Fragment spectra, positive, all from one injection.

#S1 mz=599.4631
60-100% | 411.3600 [C29H47O+]
25-60% | 412.3632
5-25% | 413.3663; 317.1694 [C19H25O4+]; 296.1918; 295.1901 [C17H27O4+]
0-5% | 597.5025; 365.1313; 318.1692; 309.2803; 297.2380; 287.2670; 279.1930; 277.1811 [C17H25O3+]; 259.1684 [C17H23O2+]; 195.1034; 143.0822; 137.1331; 133.1013; 107.0844; 105.0692; 95.0831
Likely formula C38H62O5 ([M+H]+, ion C38H63O5+). tR 9.4 min.
Candidates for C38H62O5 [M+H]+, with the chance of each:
  CCC(CCC(C)C1CCC2C3C(=O)C=C4CC(OC(=O)CCCCCCCC(=O)O)CCC4(C)C3CCC12C)C(C)C (in silico) 0.15
  none of these 0.85

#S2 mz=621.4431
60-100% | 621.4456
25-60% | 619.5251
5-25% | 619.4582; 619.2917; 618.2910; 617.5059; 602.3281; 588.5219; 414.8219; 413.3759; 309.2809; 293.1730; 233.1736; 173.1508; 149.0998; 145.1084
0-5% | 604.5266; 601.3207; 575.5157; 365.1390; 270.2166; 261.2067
Tentative composition C38H62NaO5+. Another ion of the same compound would help confirm this. tR 9.4 min.

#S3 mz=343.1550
60-100% | 163.0738 [C10H11O2+]
25-60% | 105.0323 [C7H5O+]
5-25% | 341.2629; 340.3895; 327.0727; 325.2028; 311.2159; 309.2093; 307.2128; 247.1699; 244.2125; 219.0937; 169.0502 [C8H9O4+]; 164.0763; 163.1074; 106.0372
[M+H]+ of C20H22O5; a weak lead is Di(propylene glycol) dibenzoate, CC(COCC(C)OC(=O)c1ccccc1)OC(=O)c1ccccc1 or something close to it. This scan alone may not settle the call. tR 9.4 min.
Candidates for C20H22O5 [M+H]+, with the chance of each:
  Di(propylene glycol) dibenzoate, CC(COCC(C)OC(=O)c1ccccc1)OC(=O)c1ccccc1 0.46
  3-(3-benzoyloxypropoxy)propyl benzoate, O=C(OCCCOCCCOC(=O)c1ccccc1)c1ccccc1 0.10
  2-(2-benzoyloxypropoxy)propyl benzoate, CC(COC(=O)c1ccccc1)OCC(C)OC(=O)c1ccccc1 0.08
  none of these 0.36

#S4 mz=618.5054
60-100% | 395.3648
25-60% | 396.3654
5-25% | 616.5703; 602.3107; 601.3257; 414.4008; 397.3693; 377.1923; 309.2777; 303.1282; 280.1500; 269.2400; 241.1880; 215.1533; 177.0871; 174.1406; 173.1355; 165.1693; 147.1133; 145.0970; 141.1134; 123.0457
Tentative composition C38H68NO5+. This scan alone may not settle the call. tR 9.5 min.

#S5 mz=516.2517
60-100% | 177.0901 [C11H13O2+]
5-25% | 514.2538; 513.2628; 379.2054 [C21H31O6+]; 378.2020 [C24H28NO3+]; 377.1922 [C21H29O6+]; 323.2878; 303.9977; 178.0930; 175.0137; 106.0366; 105.0323 [C7H5O+]
0-5% | 481.3248; 477.3076; 281.1292 [C22H17+]; 239.1340; 233.1523 [C15H21O2+]; 233.0400; 200.8586; 123.0429 [C7H7O2+]; 111.0620; 107.0386
Likely formula C28H34O8 ([M+NH4]+, ion C28H38NO8+). tR 9.5 min.

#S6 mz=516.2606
60-100% | 177.0894 [C11H13O2+]
5-25% | 514.2747; 513.2654; 500.2325; 377.1936 [C21H29O6+]; 178.0933; 123.0424 [C7H7O2+]; 105.0329 [C7H5O+]; 98.9846
0-5% | 512.5671; 379.3022; 365.1374; 305.1879 [C22H25O+]; 240.1377 [C16H18NO+]; 231.2165; 213.1488 [C12H21O3+]; 179.0987; 127.0721; 122.0905; 121.1017; 109.1013 [C8H13+]; 106.0372
Likely formula C28H34O8 ([M+NH4]+, ion C28H38NO8+). tR 9.5 min.

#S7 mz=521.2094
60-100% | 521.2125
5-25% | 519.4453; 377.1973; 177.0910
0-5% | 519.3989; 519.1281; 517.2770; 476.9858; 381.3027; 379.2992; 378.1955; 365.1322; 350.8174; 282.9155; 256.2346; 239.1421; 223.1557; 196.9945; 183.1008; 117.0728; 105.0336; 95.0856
Tentative composition C28H34NaO8+. Another ion of the same compound would help confirm this. tR 9.6 min.

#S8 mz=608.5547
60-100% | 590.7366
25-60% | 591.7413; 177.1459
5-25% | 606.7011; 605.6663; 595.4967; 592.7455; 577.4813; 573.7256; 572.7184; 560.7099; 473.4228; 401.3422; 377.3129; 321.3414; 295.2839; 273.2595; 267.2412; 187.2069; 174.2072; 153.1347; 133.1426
Tentative composition C38H74NO4+. This scan alone may not settle the call. Much of the strong signal is not assigned to this ion. tR 9.6 min.

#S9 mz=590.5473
60-100% | 283.2624 [C18H35O2+]
25-60% | 284.2641
5-25% | 590.5477 [precursor]; 588.5524; 575.5157; 572.5430 [C38H70NO2+ (loss of H2O)]; 571.5339; 389.3243; 337.1045; 305.1670; 262.2492 [C18H32N+]; 251.1282; 121.1017 [C9H13+]
0-5% | 492.8340; 370.2995; 361.2915; 317.6991; 301.1515; 269.2632; 215.1825; 183.2058; 176.1518
Tentative composition C38H72NO3+. Another ion of the same compound would help confirm this. tR 9.6 min.

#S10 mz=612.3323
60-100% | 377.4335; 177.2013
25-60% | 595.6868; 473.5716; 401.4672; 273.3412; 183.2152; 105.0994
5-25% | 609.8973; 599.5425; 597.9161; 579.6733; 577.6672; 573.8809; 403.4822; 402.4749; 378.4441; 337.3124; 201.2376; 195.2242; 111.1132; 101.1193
Tentative composition C31H50NO11+. This scan alone may not settle the call. Much of the strong signal is not assigned to this ion. tR 9.7 min.

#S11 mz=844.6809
60-100% | 682.6315 [C42H84NO5+]
25-60% | 683.6352
5-25% | 842.1193; 841.6138; 841.1149; 684.6429 [C42H86NO5+]; 664.6238 [C42H82NO4+]; 484.3828; 372.2569; 337.0986; 280.2674; 275.2234; 255.1568 [C14H23O4+]; 243.1756 [C17H23O+]; 223.2061 [C15H27O+]; 185.1375; 173.1521 [C10H21O2+]; 167.8914; 117.0897 [C6H13O2+]; 115.1127 [C7H15O+]; 95.0817; 94.0628 [C6H8N+]
Tentative composition C48H94NO10+. This scan alone may not settle the call. tR 9.9 min.

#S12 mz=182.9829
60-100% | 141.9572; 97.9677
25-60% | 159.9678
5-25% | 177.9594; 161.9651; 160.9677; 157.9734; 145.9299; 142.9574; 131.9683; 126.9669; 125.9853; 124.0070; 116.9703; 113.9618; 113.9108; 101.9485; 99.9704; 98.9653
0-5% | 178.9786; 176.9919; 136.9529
Reads as inorganic or metal-containing ion. This scan alone may not settle the call. tR 10.0 min.

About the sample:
Species: Homo sapiens
MS platform: maXis
Preparation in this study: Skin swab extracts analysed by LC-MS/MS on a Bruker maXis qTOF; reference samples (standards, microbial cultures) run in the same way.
This injection: material: skin swab
Dataset: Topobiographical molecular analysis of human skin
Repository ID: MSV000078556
